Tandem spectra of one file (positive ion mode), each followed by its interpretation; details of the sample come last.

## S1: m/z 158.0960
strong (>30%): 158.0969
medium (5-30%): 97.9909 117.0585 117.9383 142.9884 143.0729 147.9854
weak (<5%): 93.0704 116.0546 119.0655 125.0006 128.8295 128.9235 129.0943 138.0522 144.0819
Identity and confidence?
Ion C11H12N+, likely [M+H]+ of C11H11N; structure open. Retention 101 s.

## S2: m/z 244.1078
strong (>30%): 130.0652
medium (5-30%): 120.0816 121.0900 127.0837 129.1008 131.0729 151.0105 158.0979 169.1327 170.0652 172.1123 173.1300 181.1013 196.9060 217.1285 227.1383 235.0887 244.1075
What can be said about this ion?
Ion C13H14N3O2+, likely [M+H]+ of C13H13N3O2; structure open. Retention 103 s.
Assigned peaks: 130.0652: C9H8N+ (C4H6N2O2 lost) | 131.0729: C9H9N+• | 172.1123: C12H14N+ (CN2O2 lost) | 244.1075: precursor

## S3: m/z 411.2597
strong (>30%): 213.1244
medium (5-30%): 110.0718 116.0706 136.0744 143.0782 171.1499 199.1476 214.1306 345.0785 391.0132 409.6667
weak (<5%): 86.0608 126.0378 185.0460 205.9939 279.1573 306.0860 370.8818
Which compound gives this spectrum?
Tentatively CC(C)C(N)C(=O)NC(C(=O)N1CCCC1C(=O)N1CCCC1C(=O)O)C(C)C or a related isomer (C20H34N4O5, [M+H]+). This scan alone may not settle the call. Retention 103 s.
Possible structures for C20H34N4O5 [M+H]+ (probability): CC(C)C(N)C(=O)NC(C(=O)N1CCCC1C(=O)N1CCCC1C(=O)O)C(C)C (54%) | something else (46%)
Assigned peaks: 86.0608: C4H8NO+ | 110.0718: C5H8N3+ | 116.0706: C5H10NO2+ | 136.0744: C8H10NO+ | 171.1499: C9H19N2O+ | 185.0460: C9H5N4O+ | 199.1476: C15H19+ | 213.1244: C13H15N3+• | 279.1573: C16H23O4+ (C4H12N4O lost)

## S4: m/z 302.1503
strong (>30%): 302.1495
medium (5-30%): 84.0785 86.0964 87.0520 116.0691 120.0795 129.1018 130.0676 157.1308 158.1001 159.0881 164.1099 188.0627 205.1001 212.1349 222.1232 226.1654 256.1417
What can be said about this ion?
Best ion formula, uncertain: C16H20N3O3+. This scan alone may not settle the call. Retention 104 s.

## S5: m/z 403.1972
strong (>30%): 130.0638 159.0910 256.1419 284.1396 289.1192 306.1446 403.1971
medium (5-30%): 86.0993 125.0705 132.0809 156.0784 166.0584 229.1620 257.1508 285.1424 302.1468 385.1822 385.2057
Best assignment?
Tentatively CC(O)C(NC(=O)C(Cc1c[nH]c2ccccc12)NC(=O)C1CCCN1)C(=O)O or a related isomer (C20H26N4O5, [M+H]+). Class: Carboxylic acids and derivatives. Retention 105 s.
Possible structures for C20H26N4O5 [M+H]+ (probability): CC(O)C(NC(=O)C(Cc1c[nH]c2ccccc12)NC(=O)C1CCCN1)C(=O)O (63%) | something else (37%)
Assigned peaks: 125.0705: C6H9N2O+ | 130.0638: C9H8N+ | 132.0809: C9H10N+ | 159.0910: C10H11N2+ | 256.1419: C15H18N3O+ (C5H9NO4 lost) | 284.1396: C16H18N3O2+ (C4H9NO3 lost) | 289.1192: C15H17N2O4+ (C5H10N2O lost) | 302.1468: C16H20N3O3+ (C4H7NO2 lost) | 306.1446: C15H20N3O4+ (C5H7NO lost) | 403.1971: precursor

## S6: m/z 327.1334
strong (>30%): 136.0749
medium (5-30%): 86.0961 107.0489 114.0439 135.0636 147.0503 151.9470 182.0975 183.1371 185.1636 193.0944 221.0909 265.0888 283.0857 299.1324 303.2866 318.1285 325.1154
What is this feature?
Ion C18H19N2O4+, likely [M+H]+ of C18H18N2O4; structure open. Class: Carboxylic acids and derivatives. Retention 106 s.
Possible structures for C18H18N2O4 [M+H]+ (probability): O=C1NC(Cc2ccc(O)cc2)C(=O)NC1Cc1ccc(O)cc1 (49%) | something else (51%)
Assigned peaks: 86.0961: C5H12N+ | 107.0489: C7H7O+ | 135.0636: C5H11O4+ (C13H8N2 lost) | 136.0749: C8H10NO+ (C10H9NO3 lost) | 221.0909: C11H13N2O3+ (C7H6O lost)

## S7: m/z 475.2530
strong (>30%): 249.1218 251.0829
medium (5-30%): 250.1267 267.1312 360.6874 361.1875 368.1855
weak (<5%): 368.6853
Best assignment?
The ion is C22H36N4NaO6+. This scan alone may not settle the call. Retention 107 s.

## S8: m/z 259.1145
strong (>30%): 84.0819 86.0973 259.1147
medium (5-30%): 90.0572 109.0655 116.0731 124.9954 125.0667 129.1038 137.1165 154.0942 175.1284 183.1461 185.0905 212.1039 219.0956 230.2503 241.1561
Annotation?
Small ions: 109.0655 C7H9O+. No formula scored well. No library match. Retention 115 s.

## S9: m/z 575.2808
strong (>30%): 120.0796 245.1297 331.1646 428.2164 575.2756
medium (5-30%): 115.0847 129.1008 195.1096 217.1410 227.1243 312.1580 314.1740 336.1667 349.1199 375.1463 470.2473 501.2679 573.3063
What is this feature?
Tentatively NC(=O)CCC(NC(=O)C1CCCN1C(=O)C1CCCN1C(=O)C(N)Cc1ccccc1)C(=O)NC(CO)C(=O)O or a related isomer (C27H38N6O8, [M+H]+). This scan alone may not settle the call. Retention 116 s.
Possible structures for C27H38N6O8 [M+H]+ (probability): NC(=O)CCC(NC(=O)C1CCCN1C(=O)C1CCCN1C(=O)C(N)Cc1ccccc1)C(=O)NC(CO)C(=O)O (69%) | something else (31%)
Assigned peaks: 217.1410: C7H17N6O2+ | 312.1580: C19H22NO3+ | 314.1740: C19H24NO3+ | 331.1646: C18H23N2O4+ | 349.1199: C11H19N5O8+• | 428.2164: C23H30N3O5+ (C4H9N3O3 lost) | 470.2473: C22H36N3O8+ (C5H3N3 lost) | 575.2756: precursor

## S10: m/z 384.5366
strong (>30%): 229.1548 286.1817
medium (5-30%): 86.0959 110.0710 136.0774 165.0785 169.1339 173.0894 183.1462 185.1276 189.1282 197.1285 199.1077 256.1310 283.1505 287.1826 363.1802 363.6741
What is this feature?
Small ions: 169.1339 C9H17N2O+, 86.0959 C5H12N+. No formula scored well. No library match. Retention 118 s.

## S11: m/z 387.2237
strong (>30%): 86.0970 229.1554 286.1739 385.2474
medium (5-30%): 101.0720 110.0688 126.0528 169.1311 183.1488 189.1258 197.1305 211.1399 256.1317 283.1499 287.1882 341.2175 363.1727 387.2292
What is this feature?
Best ion formula, uncertain: C17H31N4O6+. Retention 118 s.
Possible structures for C17H30N4O6 [M+H]+ (probability): CC(C)CC(NC(=O)C1CCCN1C(=O)CNC(=O)C(N)C(C)O)C(=O)O (in silico) (4%) | CCC(C)C(NC(=O)C1CCCN1C(=O)CNC(=O)C(N)C(C)O)C(=O)O (in silico) (3%) | CC(C)CC(NC(=O)C1CCCN1C(=O)C(N)C(C)O)C(=O)NCC(=O)O (in silico) (3%) | something else (90%)
Assigned peaks: 86.0970: C5H12N+ | 126.0528: C4H6N4O+• | 183.1488: C10H19N2O+ | 189.1258: C13H17O+ (C4H14N4O5 lost) | 197.1305: C15H17+ (C2H14N4O6 lost) | 211.1399: C6H19N4O4+ (C11H12O2 lost) | 229.1554: C11H21N2O3+ (C6H10N2O3 lost) | 256.1317: C16H18NO2+ (CH13N3O4 lost) | 283.1499: C13H21N3O4+• | 286.1739: C13H24N3O4+ (C4H7NO2 lost) | 341.2175: C16H29N4O4+ (CH2O2 lost)

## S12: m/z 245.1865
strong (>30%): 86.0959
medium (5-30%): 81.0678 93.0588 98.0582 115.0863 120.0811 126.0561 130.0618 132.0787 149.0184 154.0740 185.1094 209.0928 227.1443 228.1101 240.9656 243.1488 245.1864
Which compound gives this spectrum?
Best ion formula, uncertain: C12H25N2O3+. Class: Carboxylic acids and derivatives. Retention 121 s.
Assigned peaks: 86.0959: C5H12N+ (C7H13NO3 lost) | 115.0863: C5H11N2O+ (C7H14O2 lost) | 245.1864: precursor

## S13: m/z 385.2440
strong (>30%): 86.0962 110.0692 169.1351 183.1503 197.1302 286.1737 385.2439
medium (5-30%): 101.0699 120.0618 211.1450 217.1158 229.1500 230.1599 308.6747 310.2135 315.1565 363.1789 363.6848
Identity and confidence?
The ion is C18H33N4O5+. This scan alone may not settle the call. Retention 121 s.

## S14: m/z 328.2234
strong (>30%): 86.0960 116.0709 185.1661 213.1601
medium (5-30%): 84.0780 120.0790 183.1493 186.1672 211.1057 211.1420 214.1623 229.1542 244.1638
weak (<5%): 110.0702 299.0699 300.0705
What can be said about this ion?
The ion is C16H30N3O4+. Retention 121 s.
Assigned peaks: 86.0960: C5H12N+ | 110.0702: C5H8N3+ | 116.0709: C5H10NO2+ | 183.1493: C10H19N2O+ (C6H11NO3 lost) | 211.1057: C10H15N2O3+ (C6H15NO lost) | 211.1420: C11H19N2O2+ (C5H11NO2 lost) | 213.1601: C11H21N2O2+ (C5H9NO2 lost) | 229.1542: C11H21N2O3+ (C5H9NO lost) | 244.1638: C11H22N3O3+ (C5H8O lost)

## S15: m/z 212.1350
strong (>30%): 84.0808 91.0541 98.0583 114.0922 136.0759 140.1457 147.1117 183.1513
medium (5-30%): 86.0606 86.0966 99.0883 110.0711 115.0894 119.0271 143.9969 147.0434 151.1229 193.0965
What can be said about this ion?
Small ions: 151.1229 C9H15N2+, 147.1117 C6H15N2O2+, 84.0808 C5H10N+. No formula scored well. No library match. Retention 123 s.

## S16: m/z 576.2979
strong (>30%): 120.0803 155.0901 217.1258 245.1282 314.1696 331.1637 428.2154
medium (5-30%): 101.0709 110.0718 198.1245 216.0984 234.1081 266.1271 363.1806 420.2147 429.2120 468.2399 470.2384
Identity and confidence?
Best ion formula, uncertain: C28H42N5O8+. This scan alone may not settle the call. Retention 124 s.
Assigned peaks: 101.0709: C4H9N2O+ | 110.0718: C5H8N3+ | 234.1081: C8H16N3O5+ | 245.1282: C14H17N2O2+ | 266.1271: C16H16N3O+ | 314.1696: C14H24N3O5+ | 331.1637: C18H23N2O4+ | 363.1806: C20H27O6+ | 429.2120: C22H29N4O5+ (C6H13NO3 lost) | 470.2384: C24H32N5O5+ (C4H10O3 lost)

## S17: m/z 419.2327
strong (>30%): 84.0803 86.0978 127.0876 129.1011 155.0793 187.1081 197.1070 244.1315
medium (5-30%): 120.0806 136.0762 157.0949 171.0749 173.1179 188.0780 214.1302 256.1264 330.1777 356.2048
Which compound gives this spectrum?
Small ions: 136.0762 C8H10NO+, 84.0803 C5H10N+. No formula scored well. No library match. Retention 126 s.

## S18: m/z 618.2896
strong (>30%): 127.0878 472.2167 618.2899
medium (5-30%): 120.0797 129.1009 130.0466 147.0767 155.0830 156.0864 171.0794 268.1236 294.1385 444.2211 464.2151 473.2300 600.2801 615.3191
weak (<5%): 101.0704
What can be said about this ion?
Ion C28H40N7O9+, likely [M+H]+ of C28H39N7O9; structure open. Retention 126 s.
Possible structures for C28H39N7O9 [M+H]+ (probability): NCC(=O)N1CCCC1C(=O)N1CC(O)CC1C(=O)NCC(=O)NC(Cc1ccccc1)C(=O)NC(CCC(N)=O)C(=O)O (in silico) (15%) | something else (85%)
Assigned peaks: 101.0704: C4H9N2O+ | 129.1009: C6H13N2O+ | 147.0767: C5H11N2O3+ | 171.0794: C12H11O+ | 268.1236: C7H18N5O6+ | 294.1385: C9H20N5O6+ | 600.2801: C28H38N7O8+ (H2O lost) | 618.2899: precursor

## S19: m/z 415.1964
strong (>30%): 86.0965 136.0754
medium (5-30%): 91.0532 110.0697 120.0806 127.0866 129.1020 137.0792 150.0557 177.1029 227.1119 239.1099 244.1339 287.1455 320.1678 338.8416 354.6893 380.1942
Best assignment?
Ion C21H27N4O5+, likely [M+H]+ of C21H26N4O5; structure open. This scan alone may not settle the call. Retention 127 s.
Assigned peaks: 86.0965: C5H12N+ | 91.0532: C7H7+ | 127.0866: C6H11N2O+ | 129.1020: C6H13N2O+ | 136.0754: C8H10NO+ | 150.0557: C8H8NO2+ | 177.1029: C10H13N2O+ | 227.1119: C9H15N4O3+ (C12H12O2 lost) | 244.1339: C15H18NO2+ (C6H9N3O3 lost) | 287.1455: C12H21N3O5+•

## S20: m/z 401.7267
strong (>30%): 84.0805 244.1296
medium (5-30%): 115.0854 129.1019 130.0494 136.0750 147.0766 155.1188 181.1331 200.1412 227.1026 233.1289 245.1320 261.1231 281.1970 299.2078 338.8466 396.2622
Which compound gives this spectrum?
Small ions: 130.0494 C5H8NO3+, 115.0854 C5H11N2O+, 84.0805 C5H10N+. No formula scored well. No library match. Retention 129 s.

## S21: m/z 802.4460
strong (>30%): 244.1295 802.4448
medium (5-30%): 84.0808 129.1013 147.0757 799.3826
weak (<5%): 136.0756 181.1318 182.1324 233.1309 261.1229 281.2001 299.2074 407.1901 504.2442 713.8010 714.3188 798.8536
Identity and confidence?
Tentatively CC(NC(=O)C(N)CCCCN)C(=O)NC(C(=O)N1CCCC1C(=O)NC(Cc1ccc(O)cc1)C(=O)N1CCCC1C(=O)NC(CCC(N)=O)C(=O)O)C(C)C or a related isomer (C38H59N9O10, [M+H]+). Retention 132 s.
Possible structures for C38H59N9O10 [M+H]+ (probability): CC(NC(=O)C(N)CCCCN)C(=O)NC(C(=O)N1CCCC1C(=O)NC(Cc1ccc(O)cc1)C(=O)N1CCCC1C(=O)NC(CCC(N)=O)C(=O)O)C(C)C (53%) | something else (47%)
Assigned peaks: 84.0808: C5H10N+ | 129.1013: C6H13N2O+ | 136.0756: C8H10NO+ | 147.0757: C5H11N2O3+ | 233.1309: C18H17+ | 261.1229: C14H17N2O3+ | 281.2001: C19H25N2+ | 299.2074: C14H27N4O3+ | 802.4448: precursor

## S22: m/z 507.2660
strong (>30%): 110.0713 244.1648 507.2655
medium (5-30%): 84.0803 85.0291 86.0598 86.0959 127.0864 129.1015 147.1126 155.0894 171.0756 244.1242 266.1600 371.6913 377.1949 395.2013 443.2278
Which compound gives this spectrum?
Small ions: 86.0959 C5H12N+, 86.0598 C4H8NO+, 85.0291 C4H5O2+, 84.0803 C5H10N+. No formula scored well. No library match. Retention 133 s.

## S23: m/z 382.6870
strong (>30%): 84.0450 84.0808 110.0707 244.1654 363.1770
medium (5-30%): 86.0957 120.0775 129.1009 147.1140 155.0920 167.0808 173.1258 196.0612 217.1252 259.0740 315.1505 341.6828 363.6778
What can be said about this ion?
Small ions: 86.0957 C5H12N+, 84.0808 C5H10N+, 84.0450 C4H6NO+. No formula scored well. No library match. Retention 133 s.

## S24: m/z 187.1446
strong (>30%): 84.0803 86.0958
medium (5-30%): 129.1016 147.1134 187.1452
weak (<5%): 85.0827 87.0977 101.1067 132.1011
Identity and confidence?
Ion C9H19N2O2+, likely [M+H]+ of C9H18N2O2; structure open. Retention 134 s.
Assigned peaks: 84.0803: C5H10N+ (C4H9NO2 lost) | 86.0958: C5H12N+ (C4H7NO2 lost) | 101.1067: C5H13N2+ (C4H6O2 lost) | 129.1016: C6H13N2O+ (C3H6O lost) | 132.1011: C6H14NO2+ (C3H5N lost) | 147.1134: C6H15N2O2+ (C3H4 lost) | 187.1452: precursor

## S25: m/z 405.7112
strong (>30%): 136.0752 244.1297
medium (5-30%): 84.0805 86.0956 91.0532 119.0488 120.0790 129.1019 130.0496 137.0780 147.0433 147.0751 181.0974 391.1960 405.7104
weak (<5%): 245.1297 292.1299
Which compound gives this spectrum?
Small ions: 147.0751 C5H11N2O3+, 130.0496 C5H8NO3+, 86.0956 C5H12N+, 84.0805 C5H10N+. No formula scored well. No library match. Retention 134 s.

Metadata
Study organism: Homo sapiens
Mass spectrometer: maXis
Run details: setting: anaerobic; extract: SPE, 100% methanol elution; medium: brain heart infusion broth; strain: Enterococcus faecium 503; material: culture supernatant; method: C18 reverse phase, positive ESI, maXis Impact HD
Data set: HMP cultures full set
